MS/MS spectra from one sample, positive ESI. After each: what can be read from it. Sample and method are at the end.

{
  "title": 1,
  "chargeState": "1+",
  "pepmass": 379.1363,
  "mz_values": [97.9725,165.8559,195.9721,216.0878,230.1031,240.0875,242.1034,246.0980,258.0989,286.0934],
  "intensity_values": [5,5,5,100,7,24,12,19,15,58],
  "label": ["","","","C10H10N5O+","C11H12N5O+","C12H10N5O+","C12H12N5O+","C11H12N5O2+","","C13H12N5O3+ loss of C2H7NO3"]
}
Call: Likely formula C15H18N6O6 ([M+H]+, ion C15H19N6O6+). Estimated probability 0.89. Observed at 355 s.
Chance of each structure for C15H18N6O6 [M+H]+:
  COC(=O)NC(C(=O)O)C(O)Cc1c(C)nc2n(C)c3nc[nH]c3c(=O)n12 (in silico): 22%
  none of these: 78%

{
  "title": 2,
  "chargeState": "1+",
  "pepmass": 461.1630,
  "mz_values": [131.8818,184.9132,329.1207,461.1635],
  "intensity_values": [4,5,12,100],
  "label": ["","","C13H22NaO8+","C18H30NaO12+ (precursor)"]
}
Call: Tentative composition C18H30NaO12+. Estimated probability 0.51. Observed at 356 s.

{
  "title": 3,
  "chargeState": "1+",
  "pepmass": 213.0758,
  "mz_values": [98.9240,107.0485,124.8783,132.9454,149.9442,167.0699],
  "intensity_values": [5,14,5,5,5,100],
  "label": ["","C7H7O+","","","","C9H11O3+ loss of CH2O2"]
}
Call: Likely formula C10H12O5 ([M+H]+, ion C10H13O5+). Estimated probability 0.87. Observed at 356 s.

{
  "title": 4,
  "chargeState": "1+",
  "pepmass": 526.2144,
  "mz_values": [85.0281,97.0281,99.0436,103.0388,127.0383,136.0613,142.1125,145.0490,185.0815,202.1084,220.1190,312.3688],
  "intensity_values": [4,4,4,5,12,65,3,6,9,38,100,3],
  "label": ["","","","C4H7O3+","C6H7O3+","C5H6N5+","","C6H9O4+","C10H9N4+","C10H12N5+","C10H14N5O+",""]
}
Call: Likely formula C22H31N5O10 ([M+H]+, ion C22H32N5O10+). Estimated probability 0.76. Observed at 358 s.

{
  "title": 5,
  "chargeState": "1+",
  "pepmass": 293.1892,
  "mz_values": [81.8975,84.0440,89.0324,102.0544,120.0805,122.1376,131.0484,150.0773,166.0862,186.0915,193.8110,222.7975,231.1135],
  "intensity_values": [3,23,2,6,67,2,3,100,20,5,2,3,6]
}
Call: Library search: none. No formula scored well. Fragments with one fitting formula: 102.0544 C4H8NO2+, 84.0440 C4H6NO+. Possible markers: 84.0440 (glutamate or glutamine fragment). Observed at 362 s.

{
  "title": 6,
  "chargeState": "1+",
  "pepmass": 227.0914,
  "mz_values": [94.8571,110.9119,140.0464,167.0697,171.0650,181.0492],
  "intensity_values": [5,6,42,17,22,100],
  "label": ["","","C7H8O3+•","C9H11O3+ loss of C2H4O2","C8H11O4+ loss of C3H4O","C9H9O4+ loss of C2H6O"]
}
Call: [M+H]+ of C11H14O5; a weak lead is COc1cc(C(=O)CCO)cc(OC)c1O or something close to it. Estimated probability 0.52. Observed at 362 s.
Chance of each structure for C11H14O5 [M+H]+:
  COc1cc(C(=O)CCO)cc(OC)c1O: 30%
  3-hydroxy-1-(3-hydroxy-4,5-dimethoxyphenyl)propan-1-one, COc1cc(C(=O)CCO)cc(O)c1OC: 4%
  none of these: 66%

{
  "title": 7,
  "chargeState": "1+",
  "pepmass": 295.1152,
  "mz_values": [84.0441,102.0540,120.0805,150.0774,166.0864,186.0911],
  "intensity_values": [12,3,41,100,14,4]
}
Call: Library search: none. Formula candidates: C11H15N6O4+ (73% of fragment height). If right, neutral C11H14N6O4, [M+H]+. If C11H15N6O4+: fragments: 150.0774 C6H8N5+, 120.0805 C8H10N+, 84.0441 C4H6NO+. Observed at 363 s.

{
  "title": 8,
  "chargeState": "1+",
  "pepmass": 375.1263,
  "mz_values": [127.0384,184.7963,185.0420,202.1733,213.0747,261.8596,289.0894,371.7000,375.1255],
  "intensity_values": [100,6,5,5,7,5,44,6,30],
  "label": ["C6H7O3+","","C6H10NaO5+","","C10H13O5+","","C10H18NaO8+ loss of C4H6O2","","C14H24NaO10+ (precursor)"]
}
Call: Likely formula C14H24O10 ([M+Na]+, ion C14H24NaO10+). Estimated probability 0.83. Observed at 371 s.

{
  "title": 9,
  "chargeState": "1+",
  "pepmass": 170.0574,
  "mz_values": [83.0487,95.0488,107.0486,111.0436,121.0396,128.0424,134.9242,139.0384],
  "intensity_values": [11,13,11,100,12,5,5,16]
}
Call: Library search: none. No formula scored well. Fragments with one fitting formula: 139.0384 C7H7O3+, 111.0436 C6H7O2+, 107.0486 C7H7O+, 95.0488 C6H7O+. Observed at 372 s.

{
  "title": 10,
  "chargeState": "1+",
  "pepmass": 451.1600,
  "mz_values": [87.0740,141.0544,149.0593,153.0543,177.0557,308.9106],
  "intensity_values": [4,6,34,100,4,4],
  "label": ["","C7H9O3+","C9H9O2+","C8H9O3+","",""]
}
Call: Likely formula C22H26O10 ([M+H]+, ion C22H27O10+). Likely class: Flavonoids. Estimated probability 0.86. Observed at 373 s.

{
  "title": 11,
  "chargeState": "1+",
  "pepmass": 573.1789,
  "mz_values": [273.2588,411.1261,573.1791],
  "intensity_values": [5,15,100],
  "label": ["","C17H24NaO10+","C23H34NaO15+ (precursor)"]
}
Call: Tentative composition C23H34NaO15+. A better scan would help confirm this. Estimated probability 0.86. Observed at 375 s.
Chance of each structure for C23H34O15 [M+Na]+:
  Genameside D, COC(=O)C1=COC(OC2OC(CO)C(O)C(O)C2O)C2C(COC3OC(CO)C(O)C(O)C3O)=CCC12: 10%
  none of these: 90%

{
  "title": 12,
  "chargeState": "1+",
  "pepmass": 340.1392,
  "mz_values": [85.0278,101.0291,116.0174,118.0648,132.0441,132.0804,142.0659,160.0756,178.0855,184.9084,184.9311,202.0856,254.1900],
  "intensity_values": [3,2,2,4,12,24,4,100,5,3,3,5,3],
  "label": ["","","","C8H8N+","C8H6NO+","C9H10N+","","C10H10NO+","C10H12NO2+","","","C12H12NO2+",""]
}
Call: Likely formula C16H21NO7 ([M+H]+, ion C16H22NO7+). Estimated probability 0.87. Observed at 375 s.
Chance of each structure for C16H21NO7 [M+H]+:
  OCC1OC(N2c3ccccc3C3(O)CCOC23)C(O)C(O)C1O: 14%
  OCC1OC(OC23CCOC2Nc2ccccc23)C(O)C(O)C1O (in silico): 14%
  none of these: 72%

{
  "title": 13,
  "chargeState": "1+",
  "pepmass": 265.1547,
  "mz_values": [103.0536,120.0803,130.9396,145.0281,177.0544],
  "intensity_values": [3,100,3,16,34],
  "label": ["","C8H10N+","","C9H5O2+","C10H9O3+ loss of C4H12N2"]
}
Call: [M+H]+ of C14H20N2O3; a weak lead is Phenylalanylvaline, CC(C)C(NC(=O)C(N)Cc1ccccc1)C(=O)O or something close to it. Estimated probability 0.51. Observed at 375 s.
Chance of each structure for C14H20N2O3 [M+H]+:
  Phenylalanylvaline, CC(C)C(NC(=O)C(N)Cc1ccccc1)C(=O)O: 51%
  none of these: 49%

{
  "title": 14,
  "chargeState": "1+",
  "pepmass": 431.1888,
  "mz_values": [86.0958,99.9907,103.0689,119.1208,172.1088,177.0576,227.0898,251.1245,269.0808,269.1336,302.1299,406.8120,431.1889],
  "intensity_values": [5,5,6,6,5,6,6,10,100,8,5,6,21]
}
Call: Tentative composition C18H32NaO10+. A better scan would help confirm this. Much of the strong signal is not assigned to this ion. Observed at 378 s.

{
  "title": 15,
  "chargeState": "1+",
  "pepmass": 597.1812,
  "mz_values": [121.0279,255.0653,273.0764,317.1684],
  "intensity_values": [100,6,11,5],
  "label": ["C7H5O2+","C15H11O4+","",""]
}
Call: Tentative composition C27H33O15+. Estimated probability 0.85. Observed at 380 s.

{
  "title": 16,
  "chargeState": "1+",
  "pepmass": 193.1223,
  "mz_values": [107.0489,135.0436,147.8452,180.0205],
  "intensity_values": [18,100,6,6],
  "label": ["C7H7O+ loss of C5H10O","C8H7O2+ loss of C4H10","",""]
}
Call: Likely formula C12H16O2 ([M+H]+, ion C12H17O2+). Estimated probability 0.89. Observed at 385 s.
Chance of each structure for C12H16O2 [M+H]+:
  Benzyl isovalerate, CC(C)CC(=O)OCc1ccccc1: 33%
  none of these: 67%

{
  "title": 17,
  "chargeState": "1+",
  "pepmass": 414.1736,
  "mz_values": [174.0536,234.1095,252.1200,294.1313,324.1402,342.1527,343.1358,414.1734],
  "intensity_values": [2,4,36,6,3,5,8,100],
  "label": ["C10H8NO2+","C11H17NNaO3+","C11H19NNaO4+","","C14H23NNaO6+ loss of C3H6O3","C16H24NO7+ loss of CH5NaO2","C14H24NaO8+ loss of C3H5NO","C17H29NNaO9+ (precursor)"]
}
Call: Likely formula C17H29NO9 ([M+Na]+, ion C17H29NNaO9+). Estimated probability 0.79. Observed at 390 s.

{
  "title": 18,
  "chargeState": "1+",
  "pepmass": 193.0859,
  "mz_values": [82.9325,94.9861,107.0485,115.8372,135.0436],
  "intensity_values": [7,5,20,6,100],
  "label": ["","","C7H7O+ loss of C4H6O2","","C8H7O2+ loss of C3H6O"]
}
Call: Likely formula C11H12O3 ([M+H]+, ion C11H13O3+). Estimated probability 0.90. Observed at 394 s.
Chance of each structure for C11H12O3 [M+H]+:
  Piperonyl acetone, CC(=O)CCc1ccc2c(c1)OCO2: 26%
  Helional, CC(C=O)Cc1ccc2c(c1)OCO2: 6%
  none of these: 68%

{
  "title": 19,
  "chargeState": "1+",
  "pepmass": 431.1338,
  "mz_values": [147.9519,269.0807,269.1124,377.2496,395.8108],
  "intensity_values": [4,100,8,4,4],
  "label": ["","C16H13O4+","","",""]
}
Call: Tentative composition C22H23O9+. Estimated probability 0.89. Observed at 398 s.

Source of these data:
Organism: Sorghum bicolor
Mass spectrometer: Orbitrap Fusion
Strain: accession PI56
Method: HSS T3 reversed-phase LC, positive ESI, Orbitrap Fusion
Material: root
Study: Sorghum Root Metabolomics
